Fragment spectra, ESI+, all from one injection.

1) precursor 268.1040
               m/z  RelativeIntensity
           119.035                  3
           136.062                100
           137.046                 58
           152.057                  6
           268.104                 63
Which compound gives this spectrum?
Losses from the precursor: C5H8O4 to 136.062. Fragments: 152.057 C5H6N5O+, 137.046 C5H5N4O+, 136.062 C5H6N5+. Likely Adenosine, Nc1ncnc2c1ncn2C1OC(CO)C(O)C1O (C10H13N5O4, [M+H]+). Confidence 0.83. Eluted at 0.8 min.
Chance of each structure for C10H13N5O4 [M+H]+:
- Adenosine, Nc1ncnc2c1ncn2C1OC(CO)C(O)C1O, p=0.83
- not listed, p=0.17

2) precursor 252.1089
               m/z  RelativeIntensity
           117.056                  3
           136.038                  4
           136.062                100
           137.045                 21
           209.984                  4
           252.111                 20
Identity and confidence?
Likely formula C10H13N5O3 ([M+H]+, ion C10H14N5O3+). This scan alone may not settle the call. Confidence 0.85. Eluted at 0.8 min.
Chance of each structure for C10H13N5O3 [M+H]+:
- cordycepin, Nc1ncnc2c1ncn2C1OC(CO)CC1O, p=0.23
- 5'-deoxyadenosine, CC1OC(n2cnc3c(N)ncnc32)C(O)C1O, p=0.06
- Oxetanocin A, Nc1ncnc2c1ncn2C1OC(CO)C1CO, p=0.05
- Deoxyadenosine, Nc1ncnc2c1ncn2C1CC(O)C(CO)O1, p=0.04
- Nc1ncnc2c1ncn2C1OCC(CO)C1O, p=0.03
- not listed, p=0.59

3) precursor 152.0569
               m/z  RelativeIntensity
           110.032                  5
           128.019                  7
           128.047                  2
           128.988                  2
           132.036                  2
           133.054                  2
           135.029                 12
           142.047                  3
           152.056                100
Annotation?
Losses from the precursor: NH3 to 135.029. Ion formula C5H6N5O+; adduct and structure open. Eluted at 0.8 min.

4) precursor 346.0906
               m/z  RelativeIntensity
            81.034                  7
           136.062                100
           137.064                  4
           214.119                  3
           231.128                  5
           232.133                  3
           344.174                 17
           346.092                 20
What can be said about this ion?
Low-mass fragments fit 136.062 C5H6N5+, 81.034 C5H5O+. Possible markers: 136.062 (protonated adenine). Eluted at 0.8 min.

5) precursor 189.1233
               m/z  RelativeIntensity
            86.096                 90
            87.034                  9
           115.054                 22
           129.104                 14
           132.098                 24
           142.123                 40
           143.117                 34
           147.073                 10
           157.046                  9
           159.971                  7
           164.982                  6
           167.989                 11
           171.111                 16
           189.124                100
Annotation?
Likely formula C8H16N2O3 ([M+H]+, ion C8H17N2O3+). Eluted at 0.8 min.

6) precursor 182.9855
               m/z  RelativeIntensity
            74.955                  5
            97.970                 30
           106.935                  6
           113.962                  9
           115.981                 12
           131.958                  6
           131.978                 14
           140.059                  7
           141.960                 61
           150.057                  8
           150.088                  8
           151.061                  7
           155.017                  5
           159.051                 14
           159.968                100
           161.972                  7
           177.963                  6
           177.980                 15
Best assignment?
Reads as inorganic or metal-containing ion. Confidence 0.80. Eluted at 0.9 min.

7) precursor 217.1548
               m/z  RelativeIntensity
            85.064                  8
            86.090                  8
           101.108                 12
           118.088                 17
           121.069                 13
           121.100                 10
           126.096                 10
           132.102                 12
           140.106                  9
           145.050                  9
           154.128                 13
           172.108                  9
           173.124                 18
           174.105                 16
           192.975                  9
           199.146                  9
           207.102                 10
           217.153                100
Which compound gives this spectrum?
Low-mass fragments fit 172.108 C7H14N3O2+, 101.108 C5H13N2+. Eluted at 0.9 min.

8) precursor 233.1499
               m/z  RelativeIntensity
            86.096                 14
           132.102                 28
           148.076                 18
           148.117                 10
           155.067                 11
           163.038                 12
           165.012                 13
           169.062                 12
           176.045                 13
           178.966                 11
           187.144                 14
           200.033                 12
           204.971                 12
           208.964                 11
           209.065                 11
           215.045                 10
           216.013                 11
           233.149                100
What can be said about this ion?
Losses from the precursor: CH2O2 to 187.144. Best ion formula, uncertain: C10H21N2O4+. Eluted at 0.9 min.

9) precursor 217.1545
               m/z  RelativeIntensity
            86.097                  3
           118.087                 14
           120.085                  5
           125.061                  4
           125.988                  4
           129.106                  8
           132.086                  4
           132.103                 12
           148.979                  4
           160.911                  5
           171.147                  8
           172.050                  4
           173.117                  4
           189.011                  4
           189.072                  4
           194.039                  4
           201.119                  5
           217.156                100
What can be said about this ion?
Best ion formula, uncertain: C10H21N2O3+. This ion alone may not settle the call. Eluted at 0.9 min.

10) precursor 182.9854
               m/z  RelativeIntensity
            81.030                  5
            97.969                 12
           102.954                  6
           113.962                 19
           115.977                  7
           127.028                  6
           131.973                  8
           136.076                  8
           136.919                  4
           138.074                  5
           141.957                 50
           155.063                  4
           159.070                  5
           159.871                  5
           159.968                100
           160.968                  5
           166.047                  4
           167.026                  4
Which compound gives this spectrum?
Reads as inorganic or metal-containing ion. Confidence 0.80. Eluted at 0.9 min.

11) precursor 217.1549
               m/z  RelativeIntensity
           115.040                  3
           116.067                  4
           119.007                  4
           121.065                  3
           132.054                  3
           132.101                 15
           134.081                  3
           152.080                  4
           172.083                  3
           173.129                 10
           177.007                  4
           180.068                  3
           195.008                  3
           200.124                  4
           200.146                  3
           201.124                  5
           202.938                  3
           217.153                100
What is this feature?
Low-mass fragments fit 173.129 C8H17N2O2+. Eluted at 0.9 min.

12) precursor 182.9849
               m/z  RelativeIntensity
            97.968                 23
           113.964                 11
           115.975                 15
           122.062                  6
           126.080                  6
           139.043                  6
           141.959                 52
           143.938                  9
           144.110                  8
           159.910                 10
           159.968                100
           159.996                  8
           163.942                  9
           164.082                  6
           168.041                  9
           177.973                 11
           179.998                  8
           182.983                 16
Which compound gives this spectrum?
Reads as inorganic or metal-containing ion. Confidence 0.80. Eluted at 0.9 min.

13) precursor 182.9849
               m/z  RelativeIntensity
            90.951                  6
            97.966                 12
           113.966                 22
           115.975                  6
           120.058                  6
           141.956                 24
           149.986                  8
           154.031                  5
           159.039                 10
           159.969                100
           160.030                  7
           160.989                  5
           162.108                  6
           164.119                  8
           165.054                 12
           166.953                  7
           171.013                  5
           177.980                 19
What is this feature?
Reads as inorganic or metal-containing ion. Confidence 0.80. Eluted at 0.9 min.

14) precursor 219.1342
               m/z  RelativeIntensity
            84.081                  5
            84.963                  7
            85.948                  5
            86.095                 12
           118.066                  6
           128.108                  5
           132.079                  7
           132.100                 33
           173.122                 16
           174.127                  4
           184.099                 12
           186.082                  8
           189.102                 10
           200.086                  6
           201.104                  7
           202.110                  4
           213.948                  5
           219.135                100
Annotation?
Ion formula C9H19N2O4+; adduct and structure open. This scan alone may not settle the call. Eluted at 1.0 min.

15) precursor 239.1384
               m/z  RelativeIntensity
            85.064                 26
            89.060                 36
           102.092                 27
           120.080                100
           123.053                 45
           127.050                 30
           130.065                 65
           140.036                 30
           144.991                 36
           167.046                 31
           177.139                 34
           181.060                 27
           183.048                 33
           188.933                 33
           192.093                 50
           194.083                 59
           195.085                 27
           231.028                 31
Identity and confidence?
Low-mass fragments fit 127.050 C5H7N2O2+, 120.080 C8H10N+, 102.092 C5H12NO+, 89.060 C4H9O2+. Possible markers: 120.080 (phenylalanine immonium), 89.060 (polyethylene glycol unit). Eluted at 1.0 min.

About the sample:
Source: Mus musculus
Acquired on: maXis
Treatment: poly I:C, no Streptococcus
Material: cecum
Study: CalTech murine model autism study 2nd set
